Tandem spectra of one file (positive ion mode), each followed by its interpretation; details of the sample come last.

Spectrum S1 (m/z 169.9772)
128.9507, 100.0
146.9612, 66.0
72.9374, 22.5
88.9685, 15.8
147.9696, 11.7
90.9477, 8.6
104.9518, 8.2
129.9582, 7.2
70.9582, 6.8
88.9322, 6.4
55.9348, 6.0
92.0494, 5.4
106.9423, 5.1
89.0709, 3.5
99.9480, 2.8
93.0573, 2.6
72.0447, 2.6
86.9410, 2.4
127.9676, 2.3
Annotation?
Likely inorganic or metal-containing ion. (p = 0.80). Elutes at 11.2 min.

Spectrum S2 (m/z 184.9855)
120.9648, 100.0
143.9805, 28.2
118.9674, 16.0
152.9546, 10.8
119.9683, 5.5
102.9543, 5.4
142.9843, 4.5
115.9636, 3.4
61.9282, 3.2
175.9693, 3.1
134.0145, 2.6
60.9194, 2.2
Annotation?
Likely inorganic or metal-containing ion. (p = 0.80). Elutes at 12.0 min.

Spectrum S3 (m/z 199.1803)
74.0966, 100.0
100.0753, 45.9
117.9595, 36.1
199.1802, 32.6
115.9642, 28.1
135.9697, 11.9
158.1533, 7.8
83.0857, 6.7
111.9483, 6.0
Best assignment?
C11H23N2O+; most likely C11H22N2O as [M+H]+. No structure assigned. Class: Organic carbonic acids and derivatives. (p = 0.76). Elutes at 11.2 min.
Chance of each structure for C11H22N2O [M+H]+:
3-cyclohexyl-1,1-diethylurea, CCN(CC)C(=O)NC1CCCCC1, p=0.32
something else, p=0.68
Fragment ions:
74.0966 C4H12N+
83.0857 C6H11+
100.0753 C5H10NO+ (loss of C6H13N)
158.1533 C9H20NO+ (loss of C2H3N)
199.1802 precursor

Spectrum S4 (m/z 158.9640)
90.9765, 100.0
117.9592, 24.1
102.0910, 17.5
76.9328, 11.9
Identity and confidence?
Likely inorganic or metal-containing ion. (p = 0.80). Elutes at 11.8 min.

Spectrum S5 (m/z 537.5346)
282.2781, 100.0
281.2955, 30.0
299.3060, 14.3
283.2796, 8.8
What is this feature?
Tentatively N-[2-(hexadecanoylamino)ethyl]hexadecanamide, CCCCCCCCCCCCCCCC(=O)NCCNC(=O)CCCCCCCCCCCCCCC or a related isomer (C34H68N2O2, [M+H]+). Class: Fatty Acyls. (p = 0.51). Elutes at 11.2 min.
Chance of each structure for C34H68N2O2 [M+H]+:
N-[2-(hexadecanoylamino)ethyl]hexadecanamide, CCCCCCCCCCCCCCCC(=O)NCCNC(=O)CCCCCCCCCCCCCCC, p=0.40
something else, p=0.60
Fragment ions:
281.2955 C18H37N2+
282.2781 C18H36NO+
299.3060 C18H39N2O+

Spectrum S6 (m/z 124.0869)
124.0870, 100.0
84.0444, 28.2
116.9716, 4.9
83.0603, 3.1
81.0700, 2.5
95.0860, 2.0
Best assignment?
C6H10N3+; most likely C6H9N3 as [M+H]+. No structure assigned. Elutes at 11.1 min.

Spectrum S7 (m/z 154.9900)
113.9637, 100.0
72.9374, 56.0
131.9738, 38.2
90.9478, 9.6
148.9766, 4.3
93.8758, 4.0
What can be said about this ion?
Likely inorganic or metal-containing ion. (p = 0.80). Elutes at 11.5 min.

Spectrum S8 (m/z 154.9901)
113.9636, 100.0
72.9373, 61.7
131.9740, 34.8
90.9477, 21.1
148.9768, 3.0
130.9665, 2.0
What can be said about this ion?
Likely inorganic or metal-containing ion. (p = 0.80). Elutes at 11.0 min.

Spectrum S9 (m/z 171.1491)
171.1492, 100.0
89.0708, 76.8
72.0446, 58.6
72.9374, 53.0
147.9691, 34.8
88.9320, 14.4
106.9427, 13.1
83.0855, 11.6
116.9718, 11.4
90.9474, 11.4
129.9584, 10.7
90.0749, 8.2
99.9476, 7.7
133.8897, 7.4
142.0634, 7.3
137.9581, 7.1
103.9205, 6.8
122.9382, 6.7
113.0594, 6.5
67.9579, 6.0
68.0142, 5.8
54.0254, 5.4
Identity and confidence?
Ion formula probably C9H19N2O+. This spectrum alone may not be enough to confirm it. Elutes at 11.6 min.

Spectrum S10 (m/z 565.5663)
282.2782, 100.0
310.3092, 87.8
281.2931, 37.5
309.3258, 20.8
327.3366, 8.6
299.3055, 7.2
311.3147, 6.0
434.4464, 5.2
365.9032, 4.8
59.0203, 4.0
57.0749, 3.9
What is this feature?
Tentatively N-[2-(hexadecanoylamino)ethyl]octadecanamide, CCCCCCCCCCCCCCCCCC(=O)NCCNC(=O)CCCCCCCCCCCCCCC or a related isomer (C36H72N2O2, [M+H]+). Class: Fatty Acyls. (p = 0.52). Elutes at 11.4 min.
Chance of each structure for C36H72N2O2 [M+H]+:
N-[2-(hexadecanoylamino)ethyl]octadecanamide, CCCCCCCCCCCCCCCCCC(=O)NCCNC(=O)CCCCCCCCCCCCCCC, p=0.43
something else, p=0.57
Fragment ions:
282.2782 C18H36NO+
299.3055 C18H39N2O+
309.3258 C20H41N2+
310.3092 C20H40NO+
327.3366 C20H43N2O+

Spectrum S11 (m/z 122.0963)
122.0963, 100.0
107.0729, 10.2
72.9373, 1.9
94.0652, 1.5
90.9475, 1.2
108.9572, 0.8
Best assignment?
Tentatively N,N-Dimethylaniline, CN(C)c1ccccc1 or a related isomer (C8H11N, [M+H]+). (p = 0.52). Elutes at 11.1 min.
Chance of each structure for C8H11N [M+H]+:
N,N-Dimethylaniline, CN(C)c1ccccc1, p=0.48
2-ethylidene-6-methyl-1H-pyridine, CC=C1C=CC=C(C)N1, p=0.06
2,4,6-Trimethylpyridine, Cc1cc(C)nc(C)c1, p=0.04
something else, p=0.42
Fragment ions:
94.0652 C6H8N+ (loss of C2H4)
107.0729 C7H9N+•
122.0963 precursor

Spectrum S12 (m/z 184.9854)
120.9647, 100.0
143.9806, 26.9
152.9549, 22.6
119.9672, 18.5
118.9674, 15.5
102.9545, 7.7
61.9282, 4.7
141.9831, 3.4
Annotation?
Likely inorganic or metal-containing ion. (p = 0.80). Elutes at 11.5 min.

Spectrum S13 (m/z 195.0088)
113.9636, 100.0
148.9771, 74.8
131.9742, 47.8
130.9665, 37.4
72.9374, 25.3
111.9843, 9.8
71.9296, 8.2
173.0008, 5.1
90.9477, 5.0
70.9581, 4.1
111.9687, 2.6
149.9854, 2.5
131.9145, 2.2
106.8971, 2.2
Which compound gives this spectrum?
Likely inorganic or metal-containing ion. (p = 0.80). Elutes at 11.2 min.

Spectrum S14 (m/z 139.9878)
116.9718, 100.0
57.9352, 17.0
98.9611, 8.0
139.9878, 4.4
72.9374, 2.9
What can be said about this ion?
Likely inorganic or metal-containing ion. This scan alone may not settle the call. (p = 0.78). Elutes at 11.9 min.

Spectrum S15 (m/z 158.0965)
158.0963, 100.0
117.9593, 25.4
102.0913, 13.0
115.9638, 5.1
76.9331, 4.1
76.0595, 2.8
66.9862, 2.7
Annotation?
Likely inorganic or metal-containing ion. This scan alone may not settle the call. (p = 0.78). Elutes at 11.2 min.

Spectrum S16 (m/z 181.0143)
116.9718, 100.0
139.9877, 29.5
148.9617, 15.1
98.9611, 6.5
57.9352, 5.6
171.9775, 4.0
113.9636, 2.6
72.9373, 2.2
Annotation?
Likely inorganic or metal-containing ion. (p = 0.80). Elutes at 11.2 min.

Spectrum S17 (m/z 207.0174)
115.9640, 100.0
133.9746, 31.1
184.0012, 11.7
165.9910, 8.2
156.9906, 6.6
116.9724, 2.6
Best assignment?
Likely inorganic or metal-containing ion. (p = 0.80). Elutes at 11.3 min.

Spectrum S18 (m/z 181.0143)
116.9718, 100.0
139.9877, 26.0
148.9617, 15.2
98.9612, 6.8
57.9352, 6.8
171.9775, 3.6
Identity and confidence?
Likely inorganic or metal-containing ion. (p = 0.80). Elutes at 11.7 min.

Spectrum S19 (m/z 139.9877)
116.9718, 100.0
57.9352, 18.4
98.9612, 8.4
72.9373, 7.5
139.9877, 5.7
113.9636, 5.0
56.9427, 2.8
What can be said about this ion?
Likely inorganic or metal-containing ion. (p = 0.80). Elutes at 11.4 min.

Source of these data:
Mass spectrometer: Q Exactive
Method: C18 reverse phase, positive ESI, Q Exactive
Run type: blank
Dataset: ABX 3D Mouse Plates 17-21
Keywords: Antibiotics, mouse models
MassIVE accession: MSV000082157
